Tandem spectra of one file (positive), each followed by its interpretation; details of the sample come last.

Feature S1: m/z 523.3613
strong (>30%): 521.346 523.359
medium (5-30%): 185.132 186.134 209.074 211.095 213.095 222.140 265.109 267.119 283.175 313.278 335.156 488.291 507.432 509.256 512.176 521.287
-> Ion formula probably C28H52NaO7+. Another ion of the same compound would help confirm this. RT = 466 s

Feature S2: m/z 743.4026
strong (>30%): 109.100 [C8H13+] 115.034 137.103 171.103 [C9H15O3+] 263.057 [C13H11O6+] 301.091 [C13H17O8+] 394.036 483.368 [C28H51O6+] 484.375 539.293 [C25H48O10P+] 567.346 [C31H52O7P+] 644.496 649.441 650.452 704.390 740.445
medium (5-30%): 283.185 431.232 [C21H35O9+]
-> Ion formula probably C34H64O15P+. This scan alone may not settle the call. Confidence 0.72. RT = 383 s

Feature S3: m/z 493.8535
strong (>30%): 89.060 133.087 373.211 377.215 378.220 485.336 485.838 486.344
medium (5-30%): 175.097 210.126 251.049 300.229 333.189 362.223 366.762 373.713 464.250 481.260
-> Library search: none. No confident formula. Fragments with one fitting formula: 89.060 C4H9O2+. Commonly read as 89.060 (polyethylene glycol unit), though other structures fit. RT = 464 s

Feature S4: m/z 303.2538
strong (>30%): 211.206 [C14H27O+] 212.208 285.241 [C17H33O3+]
medium (5-30%): 81.072 [C6H9+] 89.059 95.077 95.088 107.098 109.103 [C8H13+] 123.116 [C9H15+] 135.100 [C6H15O3+] 193.195 [C14H25+] 193.234 229.215 [C14H29O2+] 230.220 285.314 286.243 303.254 [C17H35O4+ precursor]
-> A weak lead: MG 14:0, C17H34O4, [M+H]+. Confidence 0.52. RT = 391 s

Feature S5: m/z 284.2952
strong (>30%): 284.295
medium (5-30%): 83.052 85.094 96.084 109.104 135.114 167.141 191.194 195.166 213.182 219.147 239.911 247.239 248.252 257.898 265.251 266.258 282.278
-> Ion formula probably C18H38NO+. RT = 465 s

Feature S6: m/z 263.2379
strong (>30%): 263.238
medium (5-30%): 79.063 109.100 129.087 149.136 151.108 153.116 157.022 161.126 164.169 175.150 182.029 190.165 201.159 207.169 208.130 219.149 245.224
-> Ion formula probably C18H31O+. This scan alone may not settle the call. Much of the strong signal is not assigned to this ion. RT = 373 s

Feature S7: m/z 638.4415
strong (>30%): 184.073 [C5H15NO4P+]
medium (5-30%): 109.104 144.108 163.153 177.119 235.958 249.150 [C15H21O3+] 251.195 295.225 [C18H31O3+] 327.241 357.159 389.248 [C20H38O5P+] 427.366 465.281 474.250 482.255 [C21H41NO9P+] 635.438 636.426
-> Ion formula probably C32H65NO9P+. This scan alone may not settle the call. Confidence 0.73. RT = 387 s

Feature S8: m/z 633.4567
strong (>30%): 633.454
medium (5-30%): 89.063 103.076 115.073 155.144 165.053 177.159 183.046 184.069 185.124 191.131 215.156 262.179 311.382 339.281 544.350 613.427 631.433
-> Ion formula probably C32H66NaO10+. Another ion of the same compound would help confirm this. RT = 439 s

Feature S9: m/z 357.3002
strong (>30%): 121.100 [C9H13+] 247.240 [C18H31+] 265.253 [C18H33O+] 339.289 [C21H39O3+] 357.296 [C21H41O4+ precursor]
medium (5-30%): 95.088 99.072 109.082 111.114 122.105 135.118 [C10H15+] 153.127 [C10H17O+] 205.197 266.260 283.223 283.266 [C18H35O2+] 340.293 355.266
-> The ion is C21H41O4+. Confidence 0.99. RT = 436 s

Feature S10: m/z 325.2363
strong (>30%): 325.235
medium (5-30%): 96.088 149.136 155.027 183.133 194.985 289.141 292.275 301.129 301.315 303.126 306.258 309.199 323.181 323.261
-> The ion is C17H34NaO4+. Another ion of the same compound would help confirm this. RT = 393 s

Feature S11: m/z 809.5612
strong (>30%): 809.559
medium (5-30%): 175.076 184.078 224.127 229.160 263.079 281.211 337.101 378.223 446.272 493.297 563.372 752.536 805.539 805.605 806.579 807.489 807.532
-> Ion formula probably C40H82NaO14+. Another ion of the same compound would help confirm this. RT = 434 s

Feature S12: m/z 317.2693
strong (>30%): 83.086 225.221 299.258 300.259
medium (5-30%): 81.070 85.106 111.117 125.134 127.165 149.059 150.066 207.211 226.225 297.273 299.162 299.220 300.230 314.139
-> Ion C18H37O4+, likely [M+H]+ of C18H36O4; structure open. RT = 412 s

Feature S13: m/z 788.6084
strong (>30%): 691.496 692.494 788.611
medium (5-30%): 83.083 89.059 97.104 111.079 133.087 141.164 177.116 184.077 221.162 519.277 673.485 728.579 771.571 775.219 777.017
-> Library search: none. No confident formula. Fragments with one fitting formula: 141.164 C10H21+, 89.059 C4H9O2+. Commonly read as 89.059 (polyethylene glycol unit), though other structures fit. RT = 470 s

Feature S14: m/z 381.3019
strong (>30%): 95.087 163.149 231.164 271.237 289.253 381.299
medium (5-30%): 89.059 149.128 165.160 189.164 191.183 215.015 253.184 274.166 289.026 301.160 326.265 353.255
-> Ion formula probably C23H41O4+. This scan alone may not settle the call. Much of the strong signal is not assigned to this ion. RT = 420 s

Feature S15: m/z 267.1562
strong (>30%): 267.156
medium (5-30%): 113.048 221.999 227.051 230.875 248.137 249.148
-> Ion formula probably C15H23O4+. This scan alone may not settle the call. RT = 472 s

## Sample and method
Sample origin: Homo sapiens
Mass spectrometer: maXis
Method: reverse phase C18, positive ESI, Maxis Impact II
Time: Week 11
Clinical group: healthy
Material: skin swab, upper back
Study: Lululemon clothes study
MassIVE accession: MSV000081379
